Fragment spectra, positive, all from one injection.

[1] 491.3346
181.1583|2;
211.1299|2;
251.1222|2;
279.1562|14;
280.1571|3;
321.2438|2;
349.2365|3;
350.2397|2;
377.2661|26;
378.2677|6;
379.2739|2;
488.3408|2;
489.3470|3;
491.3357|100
Ion formula probably C27H48NaO6+. Confidence 0.80. Retention 324 s.
Peak assignments: 181.1583: C12H21O+ | 211.1299: C10H20NaO3+ | 279.1562: C14H24NaO4+ | 349.2365: C21H33O4+ | 377.2661: C21H38NaO4+ | 491.3357: C27H48NaO6+ precursor

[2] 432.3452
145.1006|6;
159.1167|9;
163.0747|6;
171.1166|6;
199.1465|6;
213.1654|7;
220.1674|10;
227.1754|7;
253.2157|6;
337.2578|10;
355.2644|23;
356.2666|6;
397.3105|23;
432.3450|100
Ion formula probably C25H47NNaO3+. This ion alone may not settle the call. Retention 325 s.

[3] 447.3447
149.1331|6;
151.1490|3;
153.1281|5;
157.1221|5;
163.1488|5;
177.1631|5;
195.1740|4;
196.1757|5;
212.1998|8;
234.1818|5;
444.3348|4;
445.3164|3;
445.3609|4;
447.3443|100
C26H48NaO4+; most likely C26H48O4 as [M+Na]+. No structure assigned. Retention 333 s.

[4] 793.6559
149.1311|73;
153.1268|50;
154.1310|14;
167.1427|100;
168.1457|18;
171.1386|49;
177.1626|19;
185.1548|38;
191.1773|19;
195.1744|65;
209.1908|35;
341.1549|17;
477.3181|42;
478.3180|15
Ion formula probably C48H89O8+. Retention 337 s.

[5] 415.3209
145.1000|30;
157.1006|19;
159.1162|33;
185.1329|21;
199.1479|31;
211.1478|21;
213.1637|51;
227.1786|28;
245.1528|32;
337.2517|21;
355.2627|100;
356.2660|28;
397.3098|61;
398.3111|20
Tentatively CC(C)OC(=O)CCC(C)C1CCC2C3C(O)CC4CC(O)CCC4(C)C3CC(O)C12C or a related isomer (C27H46O5, [M+H-2H2O]+). Class: Steroids and steroid derivatives. Confidence 0.51. Retention 339 s.
Candidates for C27H46O5 [M+H-2H2O]+, with the chance of each: CC(C)OC(=O)CCC(C)C1CCC2C3C(O)CC4CC(O)CCC4(C)C3CC(O)C12C, p=0.39 | CCCOC(=O)CCC(C)C1CCC2C3C(O)CC4CC(O)CCC4(C)C3CC(O)C12C, p=0.12 | CC(C)OC1CCC2(C)C(C1)CC(O)C1C2CC(O)C2(C)C(C(C)CCC(=O)O)CCC12, p=0.06 | not listed, p=0.43
Peak assignments: 145.1000: C11H13+ | 157.1006: C12H13+ | 159.1162: C12H15+ | 185.1329: C14H17+ | 199.1479: C15H19+ | 211.1478: C16H19+ | 213.1637: C16H21+ | 227.1786: C17H23+ | 245.1528: C16H21O2+ | 337.2517: C24H33O+ loss of C3H10O2 | 355.2627: C24H35O2+ loss of C3H8O | 397.3098: C27H41O2+ loss of H2O

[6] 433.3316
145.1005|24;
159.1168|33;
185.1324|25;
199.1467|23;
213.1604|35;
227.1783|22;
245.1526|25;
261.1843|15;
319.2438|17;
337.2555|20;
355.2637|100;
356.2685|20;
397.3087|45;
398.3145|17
Ion formula C27H45O4+; adduct and structure open. Retention 340 s.

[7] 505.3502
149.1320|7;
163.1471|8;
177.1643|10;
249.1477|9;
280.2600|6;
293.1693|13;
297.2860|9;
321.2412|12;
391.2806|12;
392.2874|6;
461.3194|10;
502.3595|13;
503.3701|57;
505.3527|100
Low-mass fragments fit 149.1320 C11H17+. Retention 341 s.

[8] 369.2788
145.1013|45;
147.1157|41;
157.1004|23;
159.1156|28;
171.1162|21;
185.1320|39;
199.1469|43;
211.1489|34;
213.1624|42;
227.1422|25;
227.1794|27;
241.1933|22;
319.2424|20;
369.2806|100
Low-mass fragments fit 171.1162 C13H15+, 157.1004 C12H13+, 145.1013 C11H13+. Retention 342 s.

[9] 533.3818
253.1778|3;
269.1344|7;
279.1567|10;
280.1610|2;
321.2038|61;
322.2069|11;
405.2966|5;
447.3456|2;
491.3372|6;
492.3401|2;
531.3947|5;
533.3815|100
Ion formula probably C30H54NaO6+. Confidence 0.51. Retention 345 s.
Peak assignments: 253.1778: C13H26NaO3+ | 269.1344: C12H22NaO5+ | 279.1567: C14H24NaO4+ | 321.2038: C17H30NaO4+ | 405.2966: C23H42NaO4+ | 533.3815: C30H54NaO6+ precursor

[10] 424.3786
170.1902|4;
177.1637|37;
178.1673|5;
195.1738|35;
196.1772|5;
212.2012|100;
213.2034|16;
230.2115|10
Ion formula probably C26H50NO3+. Confidence 0.73. Retention 345 s.
Peak assignments: 170.1902: C11H24N+ | 177.1637: C13H21+ | 195.1738: C13H23O+ | 212.2012: C13H26NO+ | 230.2115: C13H28NO2+

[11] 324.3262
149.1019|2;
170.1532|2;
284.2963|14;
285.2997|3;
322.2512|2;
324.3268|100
Ion formula C21H42NO+; adduct and structure open. May be an in-source fragment. Retention 349 s.

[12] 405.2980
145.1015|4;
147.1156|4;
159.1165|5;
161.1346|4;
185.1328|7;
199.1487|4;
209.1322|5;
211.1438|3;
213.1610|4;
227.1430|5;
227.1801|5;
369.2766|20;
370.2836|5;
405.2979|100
Precursor loses 2 H2O to 369.2766. Low-mass fragments fit 159.1165 C12H15+. Retention 350 s.

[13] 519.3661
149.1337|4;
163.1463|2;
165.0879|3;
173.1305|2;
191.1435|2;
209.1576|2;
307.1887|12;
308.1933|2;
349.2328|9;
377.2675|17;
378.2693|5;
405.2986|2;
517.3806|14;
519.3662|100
Ion formula probably C29H52NaO6+. Confidence 0.53. Retention 351 s.
Peak assignments: 165.0879: C8H14NaO2+ | 191.1435: C13H19O+ | 307.1887: C18H27O4+ | 377.2675: C23H37O4+ | 405.2986: C25H41O4+ | 519.3662: C29H52NaO6+ precursor

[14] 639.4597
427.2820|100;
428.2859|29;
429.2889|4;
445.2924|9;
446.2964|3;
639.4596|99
Ion formula probably C38H64NaO6+. Confidence 0.68. Retention 353 s.

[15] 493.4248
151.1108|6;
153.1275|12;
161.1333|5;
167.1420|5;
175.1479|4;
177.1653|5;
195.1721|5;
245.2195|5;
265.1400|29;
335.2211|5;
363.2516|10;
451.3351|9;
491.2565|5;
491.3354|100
Ion formula C31H57O4+; adduct and structure open. A better scan would help confirm this. Retention 355 s.

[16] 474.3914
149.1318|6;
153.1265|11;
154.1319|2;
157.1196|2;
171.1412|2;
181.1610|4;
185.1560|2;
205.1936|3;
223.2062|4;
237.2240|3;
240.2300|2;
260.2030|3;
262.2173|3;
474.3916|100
Ion formula C28H53NNaO3+; adduct and structure open. This ion alone may not settle the call. Retention 359 s.

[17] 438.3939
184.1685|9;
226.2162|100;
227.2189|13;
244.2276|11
Ion formula probably C27H52NO3+. This ion alone may not settle the call. Confidence 0.59. Retention 359 s.
Peak assignments: 184.1685: C11H22NO+ | 226.2162: C14H28NO+

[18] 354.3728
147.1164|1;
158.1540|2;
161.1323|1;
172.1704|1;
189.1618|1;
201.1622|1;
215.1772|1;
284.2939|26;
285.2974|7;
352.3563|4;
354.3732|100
C23H48NO+; most likely C23H47NO as [M+H]+. No structure assigned. Class: Fatty Acyls. Confidence 0.96. Retention 362 s.
Candidates for C23H47NO [M+H]+, with the chance of each: amylamine-C18:0, CCCCCCCCCCCCCCCCCC(=O)NCCCCC, p=0.30 | N-(3-methylbutyl)octadecanamide, CCCCCCCCCCCCCCCCCC(=O)NCCC(C)C, p=0.14 | CCCCCNC(=O)CCCCCCCCCCCCCCC(C)C (in silico), p=0.05 | CCCCCCCCCCCCCCCCCC(=O)NCC(C)CC (in silico), p=0.04 | not listed, p=0.47
Peak assignments: 158.1540: C9H20NO+ | 284.2939: C18H38NO+ loss of C5H10 | 354.3732: C23H48NO+ precursor

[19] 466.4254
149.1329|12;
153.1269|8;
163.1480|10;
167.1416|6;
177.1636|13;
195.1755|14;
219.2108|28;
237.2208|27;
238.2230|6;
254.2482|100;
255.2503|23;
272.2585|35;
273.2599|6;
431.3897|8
Ion formula probably C29H56NO3+. Confidence 0.53. Retention 362 s.
Peak assignments: 149.1329: C11H17+ | 153.1269: C10H17O+ | 163.1480: C12H19+ | 177.1636: C13H21+ | 219.2108: C16H27+ | 237.2208: C16H29O+ | 254.2482: C16H32NO+ | 272.2585: C16H34NO2+

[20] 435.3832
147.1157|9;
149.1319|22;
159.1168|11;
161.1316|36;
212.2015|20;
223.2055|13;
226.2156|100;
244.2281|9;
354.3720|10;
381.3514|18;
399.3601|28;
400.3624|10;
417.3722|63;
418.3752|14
Ion formula C28H51O3+; adduct and structure open. Confidence 0.96. Retention 365 s.
Peak assignments: 147.1157: C11H15+ | 149.1319: C11H17+ | 159.1168: C12H15+ | 161.1316: C12H17+ | 223.2055: C15H27O+ | 381.3514: C28H45+ loss of 3 H2O | 399.3601: C28H47O+ loss of 2 H2O | 417.3722: C28H49O2+ loss of H2O

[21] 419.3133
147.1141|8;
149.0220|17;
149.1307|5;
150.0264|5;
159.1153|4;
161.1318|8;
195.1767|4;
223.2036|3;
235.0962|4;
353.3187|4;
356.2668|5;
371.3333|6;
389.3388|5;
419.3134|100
Ion formula probably C24H44NaO4+. Retention 366 s.

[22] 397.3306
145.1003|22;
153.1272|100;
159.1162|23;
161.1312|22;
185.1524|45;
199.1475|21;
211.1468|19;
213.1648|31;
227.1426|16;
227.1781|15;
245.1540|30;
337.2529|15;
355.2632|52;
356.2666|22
C24H45O4+; most likely C24H44O4 as [M+H]+. No structure assigned. Class: Fatty Acyls. Confidence 0.91. Retention 367 s.
Candidates for C24H44O4 [M+H]+, with the chance of each: 3-hydroxy undecanoic acid-C13:1, C=CCCCCCCCCCCC(=O)OC(CCCCCCCC)CC(=O)O, p=0.30 | not listed, p=0.70
Peak assignments: 145.1003: C11H13+ | 153.1272: C10H17O+ | 159.1162: C12H15+ | 161.1312: C12H17+ | 185.1524: C11H21O2+ | 199.1475: C15H19+ | 211.1468: C16H19+

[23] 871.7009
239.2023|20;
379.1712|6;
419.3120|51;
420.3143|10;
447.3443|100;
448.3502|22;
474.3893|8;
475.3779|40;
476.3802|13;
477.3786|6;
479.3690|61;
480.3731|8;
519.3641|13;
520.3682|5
C52H96NaO8+; most likely C26H48O4 as [2M+Na]+. No structure assigned. This ion alone may not settle the call. Confidence 0.78. Retention 369 s.
Peak assignments: 379.1712: C18H28NaO7+ | 419.3120: C24H44NaO4+ | 447.3443: C26H48NaO4+ | 475.3779: C30H51O4+ | 477.3786: C26H53O7+ | 479.3690: C27H52NaO5+ | 519.3641: C29H52NaO6+

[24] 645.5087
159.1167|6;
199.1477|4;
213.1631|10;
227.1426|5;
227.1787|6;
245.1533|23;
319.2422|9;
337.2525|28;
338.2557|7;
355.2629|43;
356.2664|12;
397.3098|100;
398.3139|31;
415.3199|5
Likely CCCCCCC=CCCCCCCCC(=O)OC1CCC2(C)C(C1)CC(O)C1C2CC(O)C2(C)C(C(C)CCC(=O)O)CCC12 or a close isomer (C40H68O6, [M+H]+). Class: Steroids and steroid derivatives. Confidence 0.89. Retention 371 s.
Peak assignments: 159.1167: C12H15+ | 199.1477: C15H19+ | 213.1631: C16H21+ | 227.1426: C16H19O+ | 227.1787: C17H23+ | 245.1533: C16H21O2+ | 319.2422: C24H31+ | 337.2525: C24H33O+ | 355.2629: C24H35O2+ | 397.3098: C27H41O2+ | 415.3199: C27H43O3+

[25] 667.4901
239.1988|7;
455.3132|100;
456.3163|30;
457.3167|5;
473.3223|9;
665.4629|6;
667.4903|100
Ion formula probably C40H68NaO6+. Retention 372 s.
Peak assignments: 473.3223: C27H46NaO5+ | 667.4903: C40H68NaO6+ precursor

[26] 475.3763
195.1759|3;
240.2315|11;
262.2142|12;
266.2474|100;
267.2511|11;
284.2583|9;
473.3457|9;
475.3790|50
Ion formula probably C28H52NaO4+. A better scan would help confirm this. Retention 375 s.

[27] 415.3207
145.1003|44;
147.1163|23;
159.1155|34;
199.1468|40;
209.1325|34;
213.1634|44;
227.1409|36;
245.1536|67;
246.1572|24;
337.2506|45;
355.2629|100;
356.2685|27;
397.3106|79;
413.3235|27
Tentatively CC(C)OC(=O)CCC(C)C1CCC2C3C(O)CC4CC(O)CCC4(C)C3CC(O)C12C or a related isomer (C27H46O5, [M+H-2H2O]+). Class: Steroids and steroid derivatives. Confidence 0.51. Retention 377 s.
Candidates for C27H46O5 [M+H-2H2O]+, with the chance of each: CC(C)OC(=O)CCC(C)C1CCC2C3C(O)CC4CC(O)CCC4(C)C3CC(O)C12C, p=0.39 | CCCOC(=O)CCC(C)C1CCC2C3C(O)CC4CC(O)CCC4(C)C3CC(O)C12C, p=0.12 | CC(C)OC1CCC2(C)C(C1)CC(O)C1C2CC(O)C2(C)C(C(C)CCC(=O)O)CCC12, p=0.06 | not listed, p=0.43
Peak assignments: 145.1003: C11H13+ | 147.1163: C11H15+ | 159.1155: C12H15+ | 199.1468: C15H19+ | 209.1325: C16H17+ | 213.1634: C16H21+ | 245.1536: C16H21O2+ | 355.2629: C24H35O2+ loss of C3H8O

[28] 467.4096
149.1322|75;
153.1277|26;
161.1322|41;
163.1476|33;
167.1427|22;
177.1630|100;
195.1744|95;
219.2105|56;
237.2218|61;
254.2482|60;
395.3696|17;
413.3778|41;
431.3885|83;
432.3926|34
Tentatively 13-[(Z)-hexadec-9-enoyl]oxytridecanoic acid, CCCCCCC=CCCCCCCCC(=O)OCCCCCCCCCCCCC(=O)O or a related isomer (C29H54O4, [M+H]+). Confidence 0.51. Retention 382 s.
Candidates for C29H54O4 [M+H]+, with the chance of each: C=CCCCCCCCCCC(=O)OC(CCCCCCCCCCCCCC)CC(=O)O, p=0.06 | 13-[(Z)-hexadec-9-enoyl]oxytridecanoic acid, CCCCCCC=CCCCCCCCC(=O)OCCCCCCCCCCCCC(=O)O, p=0.04 | not listed, p=0.90
Peak assignments: 149.1322: C11H17+ | 153.1277: C10H17O+ | 161.1322: C12H17+ | 163.1476: C12H19+ | 167.1427: C11H19O+ | 177.1630: C13H21+ | 195.1744: C13H23O+ | 219.2105: C16H27+ | 413.3778: C29H49O+ loss of 3 H2O | 431.3885: C29H51O2+ loss of 2 H2O

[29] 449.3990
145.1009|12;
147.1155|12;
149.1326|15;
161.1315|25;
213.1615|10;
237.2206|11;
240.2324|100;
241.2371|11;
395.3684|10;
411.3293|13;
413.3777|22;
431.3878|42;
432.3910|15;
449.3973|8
Ion formula probably C29H53O3+. This ion alone may not settle the call. Some main peaks are unassigned, so the spectrum may be mixed. Retention 383 s.

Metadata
Mass spectrometer: maXis
Preparation in this study: Chemically synthesized acyl ester mixtures; LC-MS/MS on Bruker maXis HD Q-ToF, Kinetex polar C18 column, water/acetonitrile with 0.1% formic acid gradient, positive mode.
Sample metadata: material: synthetic acyl ester mixture with fatty acid C13:1; run type: standard; method: LC-MS/MS, maXis Q-ToF, positive mode
Title: Synthetic mixtures of acyl esters
Accession: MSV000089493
